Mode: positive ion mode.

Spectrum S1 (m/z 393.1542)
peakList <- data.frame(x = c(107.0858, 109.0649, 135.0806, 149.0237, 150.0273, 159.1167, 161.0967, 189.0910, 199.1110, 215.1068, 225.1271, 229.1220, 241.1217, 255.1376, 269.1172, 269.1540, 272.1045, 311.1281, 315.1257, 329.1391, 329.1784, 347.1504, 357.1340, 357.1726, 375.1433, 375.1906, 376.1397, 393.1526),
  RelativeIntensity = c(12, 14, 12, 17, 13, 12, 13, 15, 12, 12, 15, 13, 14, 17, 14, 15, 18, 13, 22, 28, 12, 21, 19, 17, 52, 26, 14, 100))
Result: Likely formula C20H24O8 ([M+H]+, ion C20H25O8+). Confidence 0.87. Eluted at 284 s.
Assigned peaks: 107.0858: C8H11+ | 109.0649: C7H9O+ | 135.0806: C9H11O+ | 149.0237: C8H5O3+ | 159.1167: C12H15+ | 161.0967: C11H13O+ | 189.0910: C12H13O2+ | 199.1110: C14H15O+ | 215.1068: C14H15O2+ | 225.1271: C16H17O+ | 229.1220: C15H17O2+ | 241.1217: C16H17O2+ | 255.1376: C17H19O2+ | 269.1172: C17H17O3+ | 269.1540: C18H21O2+ | 272.1045: C16H16O4+• | 311.1281: C19H19O4+ (CH6O4 lost) | 329.1391: C19H21O5+ (CH2O2 + H2O lost) | 347.1504: C19H23O6+ (CH2O2 lost) | 357.1340: C20H21O6+ (2 H2O lost) | 375.1433: C20H23O7+ (H2O lost) | 393.1526: C20H25O8+ precursor

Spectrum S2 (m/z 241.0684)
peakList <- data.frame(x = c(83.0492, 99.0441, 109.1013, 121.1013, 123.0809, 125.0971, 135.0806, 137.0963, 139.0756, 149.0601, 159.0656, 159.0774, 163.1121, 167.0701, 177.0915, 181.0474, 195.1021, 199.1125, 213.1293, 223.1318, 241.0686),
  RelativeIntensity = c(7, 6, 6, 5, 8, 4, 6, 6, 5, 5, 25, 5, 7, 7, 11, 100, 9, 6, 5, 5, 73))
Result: [M+Na]+ of C9H14O6; a weak lead is triacetin, CC(=O)OCC(COC(C)=O)OC(C)=O or something close to it. Confidence 0.66. Eluted at 302 s.
Assigned peaks: 83.0492: C5H7O+ | 99.0441: C5H7O2+ | 123.0809: C8H11O+ | 139.0756: C8H11O2+ | 149.0601: C9H9O2+ (H5NaO4 lost) | 159.0656: C7H11O4+ (C2H3NaO2 lost) | 167.0701: C9H11O3+ (H3NaO3 lost) | 181.0474: C7H10NaO4+ (C2H4O2 lost) | 241.0686: C9H14NaO6+ precursor
Candidates for C9H14O6 [M+Na]+, with the chance of each: triacetin, CC(=O)OCC(COC(C)=O)OC(C)=O (0.30) | not listed (0.70)

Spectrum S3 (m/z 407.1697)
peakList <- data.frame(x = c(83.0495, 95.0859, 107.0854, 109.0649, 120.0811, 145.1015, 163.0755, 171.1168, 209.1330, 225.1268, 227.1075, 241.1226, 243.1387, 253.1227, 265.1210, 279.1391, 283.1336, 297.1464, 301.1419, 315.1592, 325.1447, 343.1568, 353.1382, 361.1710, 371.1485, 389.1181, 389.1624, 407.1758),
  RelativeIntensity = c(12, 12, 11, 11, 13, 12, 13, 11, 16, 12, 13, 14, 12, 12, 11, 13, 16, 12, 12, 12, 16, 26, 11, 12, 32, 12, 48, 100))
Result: Mass differences fit 2 H2O to 371.1485, 3 H2O to 353.1382, C6H12O6 to 227.1075. By mass alone: 171.1168 C13H15+, 145.1015 C11H13+, 120.0811 C8H10N+, 109.0649 C7H9O+, 107.0854 C8H11+, 95.0859 C7H11+, 83.0495 C5H7O+. Possible markers: 120.0811 (phenylalanine immonium). Formula: undetermined. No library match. Eluted at 280 s.

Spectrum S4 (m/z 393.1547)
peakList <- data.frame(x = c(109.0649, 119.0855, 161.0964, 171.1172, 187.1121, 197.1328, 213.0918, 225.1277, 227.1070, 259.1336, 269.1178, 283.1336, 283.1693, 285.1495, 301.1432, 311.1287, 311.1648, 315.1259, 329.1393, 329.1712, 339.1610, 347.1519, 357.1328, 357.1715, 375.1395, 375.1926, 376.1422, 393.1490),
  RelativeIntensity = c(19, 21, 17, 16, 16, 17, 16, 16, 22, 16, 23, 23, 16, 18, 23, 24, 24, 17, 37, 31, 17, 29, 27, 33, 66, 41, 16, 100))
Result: Mass differences fit 2 H2O to 357.1328, CH2O2 + H2O to 329.1393, C6H12O6 to 213.0918. By mass alone: 171.1172 C13H15+, 119.0855 C9H11+, 109.0649 C7H9O+. Formula: undetermined. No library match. Eluted at 309 s.

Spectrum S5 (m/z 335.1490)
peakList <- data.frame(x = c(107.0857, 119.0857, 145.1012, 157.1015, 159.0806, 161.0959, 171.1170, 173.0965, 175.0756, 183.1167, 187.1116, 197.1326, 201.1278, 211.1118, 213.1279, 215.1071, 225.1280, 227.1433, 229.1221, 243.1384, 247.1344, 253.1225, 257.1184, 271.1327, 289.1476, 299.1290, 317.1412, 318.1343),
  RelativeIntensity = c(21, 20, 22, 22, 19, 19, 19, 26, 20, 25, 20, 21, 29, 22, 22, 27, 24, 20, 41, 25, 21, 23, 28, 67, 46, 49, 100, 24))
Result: Mass differences fit 2 H2O to 299.1290, CH2O2 + H2O to 271.1327, C6H10O5 to 173.0965. By mass alone: 171.1170 C13H15+, 157.1015 C12H13+, 145.1012 C11H13+, 119.0857 C9H11+, 107.0857 C8H11+. Formula: undetermined. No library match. Eluted at 291 s.

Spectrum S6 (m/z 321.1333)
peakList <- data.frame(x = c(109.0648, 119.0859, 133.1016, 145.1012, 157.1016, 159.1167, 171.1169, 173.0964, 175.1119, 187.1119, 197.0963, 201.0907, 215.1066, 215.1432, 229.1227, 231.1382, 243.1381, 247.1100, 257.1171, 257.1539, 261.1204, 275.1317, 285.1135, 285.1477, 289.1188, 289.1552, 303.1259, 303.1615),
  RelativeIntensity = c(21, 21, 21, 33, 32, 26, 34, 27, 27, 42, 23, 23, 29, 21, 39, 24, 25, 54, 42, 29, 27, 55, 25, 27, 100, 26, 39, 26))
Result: Mass differences fit 2 H2O to 285.1135, CH2O2 + H2O to 257.1171, C6H8O6 to 145.1012. By mass alone: 171.1169 C13H15+, 159.1167 C12H15+, 157.1016 C12H13+, 145.1012 C11H13+, 133.1016 C10H13+, 119.0859 C9H11+, 109.0648 C7H9O+. Formula: undetermined. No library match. Eluted at 287 s.

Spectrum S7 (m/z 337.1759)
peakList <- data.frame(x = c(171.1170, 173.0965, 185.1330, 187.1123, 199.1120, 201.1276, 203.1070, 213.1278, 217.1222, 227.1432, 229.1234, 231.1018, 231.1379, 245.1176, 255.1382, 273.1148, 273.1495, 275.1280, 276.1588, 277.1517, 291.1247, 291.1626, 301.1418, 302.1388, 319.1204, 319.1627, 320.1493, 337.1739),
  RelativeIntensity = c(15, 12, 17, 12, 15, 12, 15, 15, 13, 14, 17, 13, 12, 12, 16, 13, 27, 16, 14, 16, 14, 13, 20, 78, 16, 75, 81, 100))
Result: Mass differences fit NH3 to 320.1493, H2O + NH3 to 302.1388. By mass alone: 171.1170 C13H15+. Formula: undetermined. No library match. Eluted at 281 s.

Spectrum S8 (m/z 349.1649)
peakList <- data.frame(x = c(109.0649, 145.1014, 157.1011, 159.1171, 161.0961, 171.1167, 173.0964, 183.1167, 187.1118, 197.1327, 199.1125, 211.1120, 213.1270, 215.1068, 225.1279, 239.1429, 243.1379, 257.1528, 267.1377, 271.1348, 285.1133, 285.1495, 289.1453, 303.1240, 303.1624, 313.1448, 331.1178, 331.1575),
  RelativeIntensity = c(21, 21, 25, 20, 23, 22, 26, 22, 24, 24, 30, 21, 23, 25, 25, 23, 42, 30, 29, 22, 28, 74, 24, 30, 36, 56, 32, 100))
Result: Mass differences fit 2 H2O to 313.1448, C2H6O to 303.1240, CH2O2 + H2O to 285.1495, C6H10O5 to 187.1118. By mass alone: 171.1167 C13H15+, 159.1171 C12H15+, 157.1011 C12H13+, 145.1014 C11H13+, 109.0649 C7H9O+. Formula: undetermined. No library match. Eluted at 304 s.

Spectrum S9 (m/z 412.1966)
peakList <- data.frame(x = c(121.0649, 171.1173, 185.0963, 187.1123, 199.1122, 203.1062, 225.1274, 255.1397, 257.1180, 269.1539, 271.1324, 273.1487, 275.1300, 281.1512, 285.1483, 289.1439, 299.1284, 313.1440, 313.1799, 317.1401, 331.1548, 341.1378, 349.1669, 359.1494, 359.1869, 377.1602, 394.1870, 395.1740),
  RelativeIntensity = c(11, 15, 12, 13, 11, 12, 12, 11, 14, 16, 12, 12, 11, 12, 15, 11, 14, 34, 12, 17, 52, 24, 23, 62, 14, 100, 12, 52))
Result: Mass differences fit H2O to 394.1870, H2O + NH3 to 377.1602. Ranked ion formulas (unconfirmed): C20H30NO8+ (score 0.90, explains 68%). Under C20H30NO8+: fragment formulas: 394.1870 C20H28NO7+, 377.1602 C20H25O7+, 359.1494 C20H23O6+, 341.1378 C20H21O5+, 331.1548 C19H23O5+, 313.1440 C19H21O4+, 299.1284 C18H19O4+, 289.1439 C17H21O4+, 285.1483 C18H21O3+, 273.1487 C17H21O3+, 271.1324 C17H19O3+, 269.1539 C18H21O2+, 225.1274 C16H17O+, 203.1062 C13H15O2+, 199.1122 C14H15O+, 187.1123 C13H15O+, 185.0963 C13H13O+, 171.1173 C13H15+, 121.0649 C8H9O+. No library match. Eluted at 305 s.

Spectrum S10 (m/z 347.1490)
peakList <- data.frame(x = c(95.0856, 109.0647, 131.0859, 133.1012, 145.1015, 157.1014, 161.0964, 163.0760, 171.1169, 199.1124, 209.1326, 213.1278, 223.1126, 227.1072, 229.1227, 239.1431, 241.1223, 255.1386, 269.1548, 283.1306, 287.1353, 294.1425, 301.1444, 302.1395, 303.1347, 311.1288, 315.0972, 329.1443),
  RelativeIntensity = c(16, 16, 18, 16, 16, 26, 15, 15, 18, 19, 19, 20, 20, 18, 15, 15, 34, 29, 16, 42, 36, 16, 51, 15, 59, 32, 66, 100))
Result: Mass differences fit 2 H2O to 311.1288, CH2O2 to 301.1444, C6H8O6 to 171.1169. By mass alone: 171.1169 C13H15+, 157.1014 C12H13+, 145.1015 C11H13+, 133.1012 C10H13+, 131.0859 C10H11+, 109.0647 C7H9O+, 95.0856 C7H11+. Formula: undetermined. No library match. Eluted at 290 s.

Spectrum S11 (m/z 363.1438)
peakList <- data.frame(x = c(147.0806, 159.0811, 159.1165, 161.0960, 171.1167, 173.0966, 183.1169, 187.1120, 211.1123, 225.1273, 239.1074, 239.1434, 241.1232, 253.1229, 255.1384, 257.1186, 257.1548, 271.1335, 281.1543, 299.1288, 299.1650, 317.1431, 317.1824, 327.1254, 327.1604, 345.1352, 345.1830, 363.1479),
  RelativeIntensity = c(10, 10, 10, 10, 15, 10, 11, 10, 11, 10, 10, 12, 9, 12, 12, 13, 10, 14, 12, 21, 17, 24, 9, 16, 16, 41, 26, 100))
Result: Mass differences fit CH2O2 + H2O to 299.1288, C6H8O6 to 187.1120. By mass alone: 171.1167 C13H15+, 159.1165 C12H15+. Formula: undetermined. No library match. Eluted at 290 s.

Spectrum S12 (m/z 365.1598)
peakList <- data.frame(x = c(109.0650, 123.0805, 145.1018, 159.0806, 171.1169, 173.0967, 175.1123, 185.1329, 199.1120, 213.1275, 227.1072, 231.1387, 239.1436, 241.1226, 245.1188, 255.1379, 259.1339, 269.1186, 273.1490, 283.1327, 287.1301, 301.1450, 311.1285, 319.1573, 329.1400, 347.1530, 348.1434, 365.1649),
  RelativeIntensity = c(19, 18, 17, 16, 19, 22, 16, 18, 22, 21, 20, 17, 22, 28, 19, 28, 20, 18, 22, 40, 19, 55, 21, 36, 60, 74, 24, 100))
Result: Mass differences fit 3 H2O to 311.1285, CH2O2 + H2O to 301.1450. By mass alone: 171.1169 C13H15+, 145.1018 C11H13+, 123.0805 C8H11O+, 109.0650 C7H9O+. Formula: undetermined. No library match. Eluted at 294 s.

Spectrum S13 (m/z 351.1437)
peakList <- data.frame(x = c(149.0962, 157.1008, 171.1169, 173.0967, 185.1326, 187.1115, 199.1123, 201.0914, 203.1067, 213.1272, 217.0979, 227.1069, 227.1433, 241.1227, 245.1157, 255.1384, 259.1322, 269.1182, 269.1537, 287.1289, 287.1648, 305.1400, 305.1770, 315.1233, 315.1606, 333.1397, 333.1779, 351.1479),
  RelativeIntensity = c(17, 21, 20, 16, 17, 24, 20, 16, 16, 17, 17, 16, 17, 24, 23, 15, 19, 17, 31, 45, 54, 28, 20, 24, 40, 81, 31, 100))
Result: Mass differences fit 2 H2O to 315.1233, CH2O2 + H2O to 287.1289. By mass alone: 171.1169 C13H15+, 157.1008 C12H13+, 149.0962 C10H13O+. Formula: undetermined. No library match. Eluted at 293 s.

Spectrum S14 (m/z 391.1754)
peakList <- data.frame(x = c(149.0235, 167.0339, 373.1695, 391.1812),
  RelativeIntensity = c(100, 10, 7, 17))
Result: Likely formula C21H26O7 ([M+H]+, ion C21H27O7+). Confidence 0.76. Eluted at 297 s.
Assigned peaks: 149.0235: C8H5O3+ | 167.0339: C8H7O4+
Candidates for C21H26O7 [M+H]+, with the chance of each: Salvinorin B, COC(=O)C1CC(O)C(=O)C2C1(C)CCC1C(=O)OC(c3ccoc3)CC12C (0.24) | C=C1CC23CC1(O)CCC2C12C=COC(O1)C(C)(C(=O)OC)C2C3C(=O)OC (0.10) | CCOC(=O)C1CC(O)CC2C1C1CC3(OC(c4ccoc4)CC23C)C(=O)O1 (0.06) | not listed (0.60)

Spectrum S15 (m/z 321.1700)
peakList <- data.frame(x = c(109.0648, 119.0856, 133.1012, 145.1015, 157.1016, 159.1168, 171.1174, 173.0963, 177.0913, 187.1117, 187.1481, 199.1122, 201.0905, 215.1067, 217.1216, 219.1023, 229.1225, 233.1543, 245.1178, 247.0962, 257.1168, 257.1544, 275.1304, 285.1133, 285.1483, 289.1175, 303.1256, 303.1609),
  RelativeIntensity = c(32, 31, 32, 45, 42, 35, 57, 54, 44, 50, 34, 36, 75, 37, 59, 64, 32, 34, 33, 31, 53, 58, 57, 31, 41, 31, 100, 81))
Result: Ion formula probably C18H25O5+. Confidence 0.88. Eluted at 292 s.
Assigned peaks: 109.0648: C7H9O+ | 119.0856: C9H11+ | 133.1012: C10H13+ | 145.1015: C11H13+ | 157.1016: C12H13+ | 159.1168: C12H15+ | 171.1174: C13H15+ | 173.0963: C12H13O+ | 177.0913: C11H13O2+ | 187.1117: C13H15O+ | 187.1481: C14H19+ | 199.1122: C14H15O+ | 201.0905: C13H13O2+ | 215.1067: C14H15O2+ | 217.1216: C14H17O2+ | 219.1023: C13H15O3+ | 229.1225: C15H17O2+ (C3H8O3 lost) | 233.1543: C15H21O2+ (C3H4O3 lost) | 245.1178: C15H17O3+ (C3H8O2 lost) | 247.0962: C14H15O4+ (C4H10O lost) | 257.1168: C16H17O3+ (C2H8O2 lost) | 257.1544: C17H21O2+ (CH2O2 + H2O lost) | 285.1483: C18H21O3+ (2 H2O lost)
Candidates for C18H24O5 [M+H]+, with the chance of each: CC(=O)OC1C=C(C)CCC2OC2(C)CC2OC(=O)C3(CC3)C12 (0.10) | not listed (0.90)

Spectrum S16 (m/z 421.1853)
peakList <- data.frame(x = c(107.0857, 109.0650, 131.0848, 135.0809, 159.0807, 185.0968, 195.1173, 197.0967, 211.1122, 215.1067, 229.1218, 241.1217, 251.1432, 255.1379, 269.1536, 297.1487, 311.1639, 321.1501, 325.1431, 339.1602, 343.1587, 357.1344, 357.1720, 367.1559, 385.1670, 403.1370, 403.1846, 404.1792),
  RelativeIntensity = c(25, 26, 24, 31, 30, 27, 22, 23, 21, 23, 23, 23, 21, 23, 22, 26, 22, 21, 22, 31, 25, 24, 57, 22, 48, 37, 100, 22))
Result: Ion formula probably C22H29O8+. Confidence 0.58. Eluted at 296 s.
Assigned peaks: 107.0857: C8H11+ | 109.0650: C7H9O+ | 131.0848: C10H11+ | 135.0809: C9H11O+ | 159.0807: C11H11O+ | 185.0968: C13H13O+ | 195.1173: C15H15+ | 197.0967: C14H13O+ | 211.1122: C15H15O+ | 215.1067: C14H15O2+ | 229.1218: C15H17O2+ | 241.1217: C16H17O2+ | 251.1432: C18H19O+ | 255.1379: C17H19O2+ | 269.1536: C18H21O2+ | 297.1487: C19H21O3+ | 311.1639: C20H23O3+ | 325.1431: C20H21O4+ (C2H8O4 lost) | 339.1602: C21H23O4+ (CH6O4 lost) | 357.1344: C20H21O6+ (C2H8O2 lost)

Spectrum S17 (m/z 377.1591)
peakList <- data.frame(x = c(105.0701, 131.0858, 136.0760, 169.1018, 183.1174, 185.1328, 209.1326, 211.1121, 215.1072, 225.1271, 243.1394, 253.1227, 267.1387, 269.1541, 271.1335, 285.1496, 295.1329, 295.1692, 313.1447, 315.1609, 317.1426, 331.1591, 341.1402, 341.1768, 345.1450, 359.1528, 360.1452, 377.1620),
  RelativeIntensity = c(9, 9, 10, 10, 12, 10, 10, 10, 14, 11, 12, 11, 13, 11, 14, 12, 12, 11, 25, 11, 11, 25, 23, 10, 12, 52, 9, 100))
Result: Likely formula C20H24O7 ([M+H]+, ion C20H25O7+). Confidence 0.77. Eluted at 293 s.
Assigned peaks: 105.0701: C8H9+ | 131.0858: C10H11+ | 169.1018: C13H13+ | 183.1174: C14H15+ | 185.1328: C14H17+ | 209.1326: C16H17+ | 211.1121: C15H15O+ | 215.1072: C14H15O2+ | 225.1271: C16H17O+ | 253.1227: C17H17O2+ | 267.1387: C18H19O2+ | 269.1541: C18H21O2+ | 271.1335: C17H19O3+ | 285.1496: C18H21O3+ (C2H4O4 lost) | 295.1329: C19H19O3+ (CH6O4 lost) | 313.1447: C19H21O4+ (CH2O2 + H2O lost) | 377.1620: C20H25O7+ precursor

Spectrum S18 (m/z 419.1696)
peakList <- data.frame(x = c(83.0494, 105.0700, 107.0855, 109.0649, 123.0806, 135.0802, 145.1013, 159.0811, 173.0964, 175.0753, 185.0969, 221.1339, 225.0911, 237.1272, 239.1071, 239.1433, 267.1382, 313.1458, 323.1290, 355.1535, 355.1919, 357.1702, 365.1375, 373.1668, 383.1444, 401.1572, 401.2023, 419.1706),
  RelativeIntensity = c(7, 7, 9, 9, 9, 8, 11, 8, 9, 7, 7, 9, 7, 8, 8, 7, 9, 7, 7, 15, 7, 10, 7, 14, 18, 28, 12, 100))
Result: Ion formula probably C22H27O8+. Confidence 0.82. Eluted at 306 s.
Assigned peaks: 83.0494: C5H7O+ | 105.0700: C8H9+ | 107.0855: C8H11+ | 109.0649: C7H9O+ | 123.0806: C8H11O+ | 135.0802: C9H11O+ | 145.1013: C11H13+ | 159.0811: C11H11O+ | 173.0964: C12H13O+ | 175.0753: C11H11O2+ | 185.0969: C13H13O+ | 225.0911: C15H13O2+ | 237.1272: C17H17O+ | 239.1071: C16H15O2+ | 239.1433: C17H19O+ | 267.1382: C18H19O2+ | 323.1290: C20H19O4+ (C2H8O4 lost) | 355.1535: C21H23O5+ (CH2O2 + H2O lost) | 357.1702: C21H25O5+ (CH2O3 lost) | 365.1375: C22H21O5+ (3 H2O lost) | 419.1706: C22H27O8+ precursor

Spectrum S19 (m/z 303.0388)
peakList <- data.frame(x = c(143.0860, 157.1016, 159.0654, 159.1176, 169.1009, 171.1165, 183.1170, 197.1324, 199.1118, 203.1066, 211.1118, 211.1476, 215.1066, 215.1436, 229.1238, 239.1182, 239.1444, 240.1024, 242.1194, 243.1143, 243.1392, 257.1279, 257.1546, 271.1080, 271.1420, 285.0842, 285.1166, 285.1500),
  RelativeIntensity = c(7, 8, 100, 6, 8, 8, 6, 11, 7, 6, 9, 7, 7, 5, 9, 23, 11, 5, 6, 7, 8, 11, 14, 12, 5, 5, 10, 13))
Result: By mass alone: 159.0654 C7H11O4+. Formula: undetermined. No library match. Eluted at 302 s.

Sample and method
Source given for the study: environmental samples
Instrument: Q Exactive
Run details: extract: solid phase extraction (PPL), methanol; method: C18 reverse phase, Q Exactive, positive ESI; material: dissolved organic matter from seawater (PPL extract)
Study: Lab ETNP 2017 and 2018
